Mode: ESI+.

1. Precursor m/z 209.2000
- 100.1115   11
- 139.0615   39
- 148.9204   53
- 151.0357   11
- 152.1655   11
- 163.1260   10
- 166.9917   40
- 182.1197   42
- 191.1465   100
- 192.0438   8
Best ion formula, uncertain: C13H25N2+. A better scan would help confirm this. Some main peaks are unassigned, so the spectrum may be mixed. Eluted at 1764 s.

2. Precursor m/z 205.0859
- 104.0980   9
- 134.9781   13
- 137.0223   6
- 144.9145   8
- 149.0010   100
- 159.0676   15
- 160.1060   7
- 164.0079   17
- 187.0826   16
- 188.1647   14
Best ion formula, uncertain: C12H13O3+. A better scan would help confirm this. Some main peaks are unassigned, so the spectrum may be mixed. Eluted at 1769 s.

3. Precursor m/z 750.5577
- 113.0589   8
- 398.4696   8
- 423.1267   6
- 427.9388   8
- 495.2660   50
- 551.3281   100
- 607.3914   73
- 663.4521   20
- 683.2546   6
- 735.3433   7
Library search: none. Candidate ion formulas, none certain: C47H77NO4P+ (59% of fragment height). Eluted at 1776 s.

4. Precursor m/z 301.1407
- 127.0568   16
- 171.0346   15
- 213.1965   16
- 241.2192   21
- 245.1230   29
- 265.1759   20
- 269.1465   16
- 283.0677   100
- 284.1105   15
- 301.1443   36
Best ion formula, uncertain: C16H22NaO4+. A better scan would help confirm this. Some main peaks are unassigned, so the spectrum may be mixed. Eluted at 1786 s.

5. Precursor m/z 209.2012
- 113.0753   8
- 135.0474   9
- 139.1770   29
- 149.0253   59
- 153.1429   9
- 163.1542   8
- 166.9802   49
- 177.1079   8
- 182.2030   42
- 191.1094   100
The ion is C13H25N2+. A better scan would help confirm this. Some main peaks are unassigned, so the spectrum may be mixed. Eluted at 1787 s.

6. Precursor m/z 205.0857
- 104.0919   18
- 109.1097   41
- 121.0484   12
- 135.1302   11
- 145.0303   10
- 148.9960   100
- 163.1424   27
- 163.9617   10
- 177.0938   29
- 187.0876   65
The ion is C12H13O3+. A better scan would help confirm this. Some main peaks are unassigned, so the spectrum may be mixed. Eluted at 1792 s.

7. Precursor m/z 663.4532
- 439.2039   6 (C26H32O4P+)
- 440.2062   12
- 495.2659   38 (C30H40O4P+)
- 496.2694   100
- 551.3286   20 (C34H48O4P+)
- 552.3321   82 (C34H49O4P+•)
- 608.3948   28 (C38H57O4P+•)
Likely Tris(2,4-di-tert-butylphenyl)phosphate, CC(C)(C)c1ccc(OP(=O)(Oc2ccc(C(C)(C)C)cc2C(C)(C)C)Oc2ccc(C(C)(C)C)cc2C(C)(C)C)c(C(C)(C)C)c1 (C42H63O4P, [M+H]+). Confidence 0.82. Eluted at 1794 s.
Structure candidates for C42H63O4P [M+H]+, most likely first: 0.82 Tris(2,4-di-tert-butylphenyl)phosphate, CC(C)(C)c1ccc(OP(=O)(Oc2ccc(C(C)(C)C)cc2C(C)(C)C)Oc2ccc(C(C)(C)C)cc2C(C)(C)C)c(C(C)(C)C)c1; 0.18 none of these

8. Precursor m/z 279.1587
- 149.0234   100 (C8H5O3+)
- 279.1546   11
[M+H]+ of C16H22O4; probably Dibutyl phthalate, CCCCOC(=O)c1ccccc1C(=O)OCCCC or a near isomer. Confidence 0.77. Eluted at 1795 s.
Structure candidates for C16H22O4 [M+H]+, most likely first: 0.77 Dibutyl phthalate, CCCCOC(=O)c1ccccc1C(=O)OCCCC; 0.08 Diisobutyl phthalate, CC(C)COC(=O)c1ccccc1C(=O)OCC(C)C; 0.05 MEHP, CCCCC(CC)COC(=O)c1ccccc1C(=O)O; 0.04 Octyl hydrogen phthalate, CCCCCCCCOC(=O)c1ccccc1C(=O)O; 0.06 none of these

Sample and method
MS platform: LTQ Velos ETD
Run details: run type: blank; method: LC-MS/MS lipidomics, positive mode
Project: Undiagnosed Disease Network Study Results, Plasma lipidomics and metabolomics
